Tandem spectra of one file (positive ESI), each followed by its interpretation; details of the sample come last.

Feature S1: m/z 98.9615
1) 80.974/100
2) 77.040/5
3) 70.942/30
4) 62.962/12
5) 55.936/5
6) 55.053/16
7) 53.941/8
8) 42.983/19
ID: Likely inorganic or metal-containing ion. Estimated probability 0.80.

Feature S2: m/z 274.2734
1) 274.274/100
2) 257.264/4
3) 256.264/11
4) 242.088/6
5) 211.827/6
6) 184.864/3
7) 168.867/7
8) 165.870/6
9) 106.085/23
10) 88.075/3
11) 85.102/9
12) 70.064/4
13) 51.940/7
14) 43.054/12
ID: Composition C16H36NO2+; not identified further.

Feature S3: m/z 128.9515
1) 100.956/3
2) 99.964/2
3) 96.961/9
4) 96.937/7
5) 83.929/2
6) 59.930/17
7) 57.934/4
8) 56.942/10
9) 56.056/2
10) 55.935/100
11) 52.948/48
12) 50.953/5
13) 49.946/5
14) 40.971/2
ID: Likely inorganic or metal-containing ion. Estimated probability 0.80.

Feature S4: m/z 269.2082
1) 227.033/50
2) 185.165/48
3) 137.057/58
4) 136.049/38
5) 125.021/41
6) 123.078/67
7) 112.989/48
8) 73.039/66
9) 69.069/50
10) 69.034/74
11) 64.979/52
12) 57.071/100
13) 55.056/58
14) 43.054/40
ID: Small ions: 69.069 C5H9+, 69.034 C4H5O+, 57.071 C4H9+, 43.054 C3H7+.

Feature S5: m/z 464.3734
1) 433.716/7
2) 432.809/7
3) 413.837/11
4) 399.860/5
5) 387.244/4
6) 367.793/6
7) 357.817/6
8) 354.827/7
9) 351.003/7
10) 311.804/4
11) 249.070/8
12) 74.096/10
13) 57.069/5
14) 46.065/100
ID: Tentative composition C28H50NO4+. Estimated probability 0.86.
Peak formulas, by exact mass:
  46.065: C2H8N+
  57.069: C4H9+
  74.096: C4H12N+

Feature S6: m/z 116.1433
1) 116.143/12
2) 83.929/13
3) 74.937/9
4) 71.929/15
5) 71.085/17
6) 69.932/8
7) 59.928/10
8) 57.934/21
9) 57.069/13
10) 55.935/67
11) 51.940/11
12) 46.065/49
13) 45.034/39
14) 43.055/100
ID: Likely formula C7H17N ([M+H]+, ion C7H18N+). Estimated probability 0.90.
Candidates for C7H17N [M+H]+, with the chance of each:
  10% N,N-dimethylpentan-1-amine, CCCCCN(C)C
  90% something else
Peak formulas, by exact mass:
  43.055: C3H7+ (C4H11N lost)
  46.065: C2H8N+ (C5H10 lost)
  57.069: C4H9+ (C3H9N lost)
  71.085: C5H11+ (C2H7N lost)
  116.143: precursor

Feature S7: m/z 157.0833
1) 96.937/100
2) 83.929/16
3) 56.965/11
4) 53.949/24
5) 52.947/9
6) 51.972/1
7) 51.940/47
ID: Likely inorganic or metal-containing ion. Estimated probability 0.80.

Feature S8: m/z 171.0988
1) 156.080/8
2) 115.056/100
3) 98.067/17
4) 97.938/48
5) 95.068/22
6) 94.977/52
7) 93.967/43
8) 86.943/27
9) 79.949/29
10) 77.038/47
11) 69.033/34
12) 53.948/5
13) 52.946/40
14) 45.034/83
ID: Small ions: 45.034 C2H5O+.

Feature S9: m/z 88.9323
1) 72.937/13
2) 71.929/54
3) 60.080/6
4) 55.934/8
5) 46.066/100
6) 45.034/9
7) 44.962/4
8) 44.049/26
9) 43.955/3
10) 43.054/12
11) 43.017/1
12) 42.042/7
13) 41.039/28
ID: Reads as iron adduct ion (FeHO2+). Estimated probability 0.97.

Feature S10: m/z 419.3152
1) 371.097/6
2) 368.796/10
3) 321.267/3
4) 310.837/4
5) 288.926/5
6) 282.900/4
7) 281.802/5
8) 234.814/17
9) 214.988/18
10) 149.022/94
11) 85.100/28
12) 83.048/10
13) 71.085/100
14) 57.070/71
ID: Tentative composition C26H43O4+. This spectrum alone may not be enough to confirm it. Estimated probability 0.72.
Peak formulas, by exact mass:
  57.070: C4H9+
  71.085: C5H11+
  149.022: C8H5O3+

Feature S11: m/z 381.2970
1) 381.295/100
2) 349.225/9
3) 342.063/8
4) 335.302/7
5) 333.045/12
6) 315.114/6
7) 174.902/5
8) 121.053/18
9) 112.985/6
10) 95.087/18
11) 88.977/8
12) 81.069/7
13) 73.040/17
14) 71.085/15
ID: Small ions: 81.069 C6H9+, 73.040 C2H5N2O+, 71.085 C5H11+.

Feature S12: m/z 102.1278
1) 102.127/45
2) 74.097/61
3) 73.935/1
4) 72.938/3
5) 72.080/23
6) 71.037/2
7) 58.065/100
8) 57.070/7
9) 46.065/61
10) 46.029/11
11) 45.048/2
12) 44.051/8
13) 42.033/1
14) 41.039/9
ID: [M+H]+ of C6H15N, probably Triethylamine, CCN(CC)CC. Estimated probability 0.80.
Candidates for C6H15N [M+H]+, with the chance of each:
  80% Triethylamine, CCN(CC)CC
  20% something else
Peak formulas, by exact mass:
  41.039: C3H5+ (C3H11N lost)
  46.065: C2H8N+ (C4H8 lost)
  57.070: C4H9+ (C2H7N lost)
  58.065: C3H8N+ (C3H8 lost)
  72.080: C4H10N+ (C2H6 lost)
  74.097: C4H12N+ (C2H4 lost)
  102.127: precursor

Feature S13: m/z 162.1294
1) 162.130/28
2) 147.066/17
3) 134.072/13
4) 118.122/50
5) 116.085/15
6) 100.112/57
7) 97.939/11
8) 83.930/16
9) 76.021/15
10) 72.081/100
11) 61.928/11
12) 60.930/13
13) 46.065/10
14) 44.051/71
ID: Small ions: 100.112 C6H14N+, 72.081 C4H10N+, 46.065 C2H8N+.

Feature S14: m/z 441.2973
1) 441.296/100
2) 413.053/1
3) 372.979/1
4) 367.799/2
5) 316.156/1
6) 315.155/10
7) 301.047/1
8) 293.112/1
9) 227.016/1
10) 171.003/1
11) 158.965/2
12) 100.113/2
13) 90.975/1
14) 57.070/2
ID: Likely formula C26H42O4 ([M+Na]+, ion C26H42NaO4+). Estimated probability 0.80.
Candidates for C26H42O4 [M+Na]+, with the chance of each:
  29% Diisononyl phthalate, CC(C)CCCCCCOC(=O)c1ccccc1C(=O)OCCCCCCC(C)C
  10% bis(2-ethylheptyl) benzene-1,2-dicarboxylate, CCCCCC(CC)COC(=O)c1ccccc1C(=O)OCC(CC)CCCCC
  8% Bis(3,5,5-trimethylhexyl) phthalate, CC(CCOC(=O)c1ccccc1C(=O)OCCC(C)CC(C)(C)C)CC(C)(C)C
  5% bis(2,5-dimethylheptyl) benzene-1,2-dicarboxylate, CCC(C)CCC(C)COC(=O)c1ccccc1C(=O)OCC(C)CCC(C)CC
  4% bis(4-methyloctyl) benzene-1,2-dicarboxylate, CCCCC(C)CCCOC(=O)c1ccccc1C(=O)OCCCC(C)CCCC
  44% something else
Peak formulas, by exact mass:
  57.070: C4H9+
  315.155: C17H24NaO4+ (C9H18 lost)
  441.296: precursor

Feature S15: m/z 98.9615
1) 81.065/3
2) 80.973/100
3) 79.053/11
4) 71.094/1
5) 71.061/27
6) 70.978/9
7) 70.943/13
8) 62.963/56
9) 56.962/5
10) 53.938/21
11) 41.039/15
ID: Likely inorganic or metal-containing ion. Estimated probability 0.80.

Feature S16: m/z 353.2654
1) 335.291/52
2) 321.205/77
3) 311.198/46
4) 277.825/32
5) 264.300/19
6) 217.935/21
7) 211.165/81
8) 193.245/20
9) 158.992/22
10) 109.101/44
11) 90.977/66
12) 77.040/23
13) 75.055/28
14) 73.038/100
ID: Small ions: 109.101 C8H13+, 75.055 C2H7N2O+.

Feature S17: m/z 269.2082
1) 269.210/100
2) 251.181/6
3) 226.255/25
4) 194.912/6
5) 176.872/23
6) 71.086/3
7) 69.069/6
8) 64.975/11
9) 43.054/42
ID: Small ions: 71.086 C5H11+, 69.069 C5H9+, 43.054 C3H7+.

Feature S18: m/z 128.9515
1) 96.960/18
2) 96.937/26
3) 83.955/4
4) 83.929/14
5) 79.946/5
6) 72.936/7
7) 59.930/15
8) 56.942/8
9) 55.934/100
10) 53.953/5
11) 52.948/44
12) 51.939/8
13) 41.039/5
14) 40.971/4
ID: Likely inorganic or metal-containing ion. Estimated probability 0.80.

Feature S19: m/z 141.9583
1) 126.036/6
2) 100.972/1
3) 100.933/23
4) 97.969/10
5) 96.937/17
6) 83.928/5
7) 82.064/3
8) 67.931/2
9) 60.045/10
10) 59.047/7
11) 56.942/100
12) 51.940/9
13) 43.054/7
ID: Likely inorganic or metal-containing ion. Estimated probability 0.80.

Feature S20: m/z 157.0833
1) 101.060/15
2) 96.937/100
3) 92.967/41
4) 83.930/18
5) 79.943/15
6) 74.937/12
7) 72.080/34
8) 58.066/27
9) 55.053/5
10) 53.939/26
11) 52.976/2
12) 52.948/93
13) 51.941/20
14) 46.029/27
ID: Likely inorganic or metal-containing ion. Estimated probability 0.80.

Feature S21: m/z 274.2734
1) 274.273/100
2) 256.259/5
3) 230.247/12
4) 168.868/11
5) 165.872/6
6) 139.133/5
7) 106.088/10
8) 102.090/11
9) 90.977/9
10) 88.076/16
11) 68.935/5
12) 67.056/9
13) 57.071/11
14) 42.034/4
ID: Tentatively Lauryldiethanolamine, CCCCCCCCCCCCN(CCO)CCO or a related isomer (C16H35NO2, [M+H]+).

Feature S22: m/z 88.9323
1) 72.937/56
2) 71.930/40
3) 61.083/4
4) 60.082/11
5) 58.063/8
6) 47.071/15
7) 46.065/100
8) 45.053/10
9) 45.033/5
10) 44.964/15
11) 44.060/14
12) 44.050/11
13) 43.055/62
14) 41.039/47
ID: Reads as iron adduct ion (FeHO2+). Estimated probability 0.97.

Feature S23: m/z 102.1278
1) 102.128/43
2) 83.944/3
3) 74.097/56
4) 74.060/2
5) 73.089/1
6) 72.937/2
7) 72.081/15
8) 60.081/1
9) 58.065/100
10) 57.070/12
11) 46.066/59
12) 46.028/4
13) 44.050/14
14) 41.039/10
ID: [M+H]+ of C6H15N, probably Triethylamine, CCN(CC)CC. Estimated probability 0.80.
Candidates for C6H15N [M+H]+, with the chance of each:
  80% Triethylamine, CCN(CC)CC
  20% something else
Peak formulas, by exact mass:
  41.039: C3H5+ (C3H11N lost)
  44.050: C2H6N+ (C4H10 lost)
  46.066: C2H8N+ (C4H8 lost)
  57.070: C4H9+ (C2H7N lost)
  58.065: C3H8N+ (C3H8 lost)
  72.081: C4H10N+ (C2H6 lost)
  74.097: C4H12N+ (C2H4 lost)
  102.128: precursor

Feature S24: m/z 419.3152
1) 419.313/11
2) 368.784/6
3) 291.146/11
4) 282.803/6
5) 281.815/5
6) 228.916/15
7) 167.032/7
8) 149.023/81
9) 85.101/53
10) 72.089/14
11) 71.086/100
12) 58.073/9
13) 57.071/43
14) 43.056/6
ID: Tentative composition C26H43O4+. This spectrum alone may not be enough to confirm it. Estimated probability 0.63.
Peak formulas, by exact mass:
  57.071: C4H9+
  71.086: C5H11+
  85.101: C6H13+
  149.023: C8H5O3+
  419.313: precursor

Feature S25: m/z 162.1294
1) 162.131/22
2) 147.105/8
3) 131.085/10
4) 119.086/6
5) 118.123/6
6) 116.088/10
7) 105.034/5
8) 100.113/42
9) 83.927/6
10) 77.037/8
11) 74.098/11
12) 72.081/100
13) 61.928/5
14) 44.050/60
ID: Small ions: 44.050 C2H6N+.

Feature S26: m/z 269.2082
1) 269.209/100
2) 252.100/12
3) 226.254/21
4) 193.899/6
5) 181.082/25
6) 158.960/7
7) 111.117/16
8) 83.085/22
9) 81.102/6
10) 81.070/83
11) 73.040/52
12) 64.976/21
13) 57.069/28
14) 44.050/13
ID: Small ions: 57.069 C4H9+, 44.050 C2H6N+.

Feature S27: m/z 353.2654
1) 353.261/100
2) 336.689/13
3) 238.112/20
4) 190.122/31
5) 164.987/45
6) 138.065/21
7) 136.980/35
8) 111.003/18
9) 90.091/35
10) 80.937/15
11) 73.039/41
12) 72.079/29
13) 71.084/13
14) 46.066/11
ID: Small ions: 90.091 C4H12NO+, 73.039 C2H5N2O+.

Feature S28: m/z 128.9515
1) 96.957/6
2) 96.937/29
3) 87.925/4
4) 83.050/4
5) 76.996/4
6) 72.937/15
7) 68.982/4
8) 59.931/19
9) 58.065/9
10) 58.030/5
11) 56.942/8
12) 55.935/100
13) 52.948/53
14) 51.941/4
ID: Likely inorganic or metal-containing ion. Estimated probability 0.80.

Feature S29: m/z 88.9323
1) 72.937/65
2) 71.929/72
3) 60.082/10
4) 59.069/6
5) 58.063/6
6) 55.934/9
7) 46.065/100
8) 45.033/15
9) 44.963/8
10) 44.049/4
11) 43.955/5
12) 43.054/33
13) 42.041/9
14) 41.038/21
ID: Reads as iron adduct ion (FeHO2+). Estimated probability 0.97.

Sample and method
Organism: Homo sapiens
MS platform: 6545 Q-TOF LC/MS
Data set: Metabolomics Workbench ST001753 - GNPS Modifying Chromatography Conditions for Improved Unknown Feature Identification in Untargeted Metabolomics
